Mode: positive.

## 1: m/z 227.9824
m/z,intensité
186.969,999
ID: Reads as inorganic or metal-containing ion. tR 36.2 min. Collision energy 35.

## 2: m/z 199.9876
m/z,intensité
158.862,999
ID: Reads as inorganic or metal-containing ion. The spectrum may be mixed. tR 36.4 min. Collision energy 35.

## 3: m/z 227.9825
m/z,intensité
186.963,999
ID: Reads as inorganic or metal-containing ion. tR 36.6 min. Collision energy 35.

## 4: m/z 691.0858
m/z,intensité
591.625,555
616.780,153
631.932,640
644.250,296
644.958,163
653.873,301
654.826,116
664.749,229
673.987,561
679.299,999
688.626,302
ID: Reads as inorganic or metal-containing ion. tR 36.6 min. Collision energy 35.

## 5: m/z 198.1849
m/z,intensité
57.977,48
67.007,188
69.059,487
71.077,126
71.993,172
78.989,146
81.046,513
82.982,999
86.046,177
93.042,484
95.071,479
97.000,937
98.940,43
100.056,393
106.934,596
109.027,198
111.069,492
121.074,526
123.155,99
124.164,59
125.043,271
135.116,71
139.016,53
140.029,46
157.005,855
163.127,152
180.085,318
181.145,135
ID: Tentative composition C12H24NO+. Much of the strong signal is not assigned to this ion. tR 36.6 min. Collision energy 35.

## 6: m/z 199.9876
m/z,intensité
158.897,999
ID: Reads as inorganic or metal-containing ion. The spectrum may be mixed. tR 36.9 min. Collision energy 35.

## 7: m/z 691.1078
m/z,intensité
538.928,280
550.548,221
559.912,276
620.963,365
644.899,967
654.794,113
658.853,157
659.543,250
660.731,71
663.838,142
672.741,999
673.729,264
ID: Reads as inorganic or metal-containing ion. tR 37.0 min. Collision energy 35.

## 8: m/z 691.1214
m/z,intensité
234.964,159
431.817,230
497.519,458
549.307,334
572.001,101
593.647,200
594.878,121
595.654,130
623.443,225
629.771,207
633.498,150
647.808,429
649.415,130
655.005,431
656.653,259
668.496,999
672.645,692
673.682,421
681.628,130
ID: Reads as inorganic or metal-containing ion. tR 37.0 min. Collision energy 35.

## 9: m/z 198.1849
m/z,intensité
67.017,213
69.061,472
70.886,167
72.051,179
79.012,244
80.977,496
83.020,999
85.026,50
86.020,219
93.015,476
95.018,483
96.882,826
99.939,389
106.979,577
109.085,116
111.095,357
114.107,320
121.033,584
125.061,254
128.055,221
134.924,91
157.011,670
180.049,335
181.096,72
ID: Tentative composition C12H24NO+. Much of the strong signal is not assigned to this ion. tR 37.0 min. Collision energy 35.

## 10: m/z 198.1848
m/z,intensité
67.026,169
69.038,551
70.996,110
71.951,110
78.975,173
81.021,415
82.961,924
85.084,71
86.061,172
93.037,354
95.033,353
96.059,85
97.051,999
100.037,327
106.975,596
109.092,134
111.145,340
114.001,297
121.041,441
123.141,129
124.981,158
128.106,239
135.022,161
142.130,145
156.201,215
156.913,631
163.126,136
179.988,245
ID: Tentative composition C12H24NO+. The call may need more than this one scan. Much of the strong signal is not assigned to this ion. tR 37.1 min. Collision energy 35.

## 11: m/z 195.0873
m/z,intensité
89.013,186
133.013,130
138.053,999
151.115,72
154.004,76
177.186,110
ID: Tentative composition C8H11N4O2+. tR 37.2 min. Collision energy 35.
Peak assignments: 138.053 C5H6N4O+•

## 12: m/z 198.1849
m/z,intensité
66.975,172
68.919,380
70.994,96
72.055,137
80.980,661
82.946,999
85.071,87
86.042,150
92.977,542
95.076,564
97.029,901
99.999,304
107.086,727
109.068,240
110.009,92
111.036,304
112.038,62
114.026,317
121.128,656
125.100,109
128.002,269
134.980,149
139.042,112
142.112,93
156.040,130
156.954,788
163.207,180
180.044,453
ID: Tentative composition C12H24NO+. Much of the strong signal is not assigned to this ion. tR 37.4 min. Collision energy 35.

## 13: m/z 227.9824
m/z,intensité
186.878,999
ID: Reads as inorganic or metal-containing ion. tR 37.5 min. Collision energy 35.

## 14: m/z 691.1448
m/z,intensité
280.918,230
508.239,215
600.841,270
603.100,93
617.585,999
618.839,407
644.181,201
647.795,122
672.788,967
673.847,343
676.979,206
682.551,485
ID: Reads as inorganic or metal-containing ion. tR 37.5 min. Collision energy 35.

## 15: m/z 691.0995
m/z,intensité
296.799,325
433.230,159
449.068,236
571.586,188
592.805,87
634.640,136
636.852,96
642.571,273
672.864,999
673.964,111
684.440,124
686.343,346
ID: Reads as inorganic or metal-containing ion. The spectrum may be mixed. tR 37.7 min. Collision energy 35.

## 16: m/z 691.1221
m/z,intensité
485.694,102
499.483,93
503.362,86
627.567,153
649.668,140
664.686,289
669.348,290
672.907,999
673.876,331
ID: Reads as inorganic or metal-containing ion. The spectrum may be mixed. tR 37.7 min. Collision energy 35.

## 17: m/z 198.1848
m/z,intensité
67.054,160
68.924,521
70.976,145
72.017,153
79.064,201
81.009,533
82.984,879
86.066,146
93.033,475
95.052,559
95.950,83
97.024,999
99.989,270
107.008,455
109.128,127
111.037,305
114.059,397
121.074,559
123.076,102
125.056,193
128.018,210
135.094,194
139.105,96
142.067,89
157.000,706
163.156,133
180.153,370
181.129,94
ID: Tentative composition C12H24NO+. Much of the strong signal is not assigned to this ion. tR 37.9 min. Collision energy 35.

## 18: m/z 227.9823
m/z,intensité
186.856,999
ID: Reads as inorganic or metal-containing ion. tR 37.9 min. Collision energy 35.

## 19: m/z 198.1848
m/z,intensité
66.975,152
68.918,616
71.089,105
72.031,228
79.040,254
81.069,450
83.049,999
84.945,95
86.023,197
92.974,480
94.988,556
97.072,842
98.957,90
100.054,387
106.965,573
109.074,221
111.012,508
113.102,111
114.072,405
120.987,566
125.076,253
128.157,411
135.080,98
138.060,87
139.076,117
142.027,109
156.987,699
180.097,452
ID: Tentative composition C12H24NO+. Much of the strong signal is not assigned to this ion. The spectrum may be mixed. tR 37.9 min. Collision energy 35.

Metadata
Instrument: LTQ-FT (Thermo Fisher Scientific)
Run details: a blank or control run
Project: LC-MS analysis of parsley
Repository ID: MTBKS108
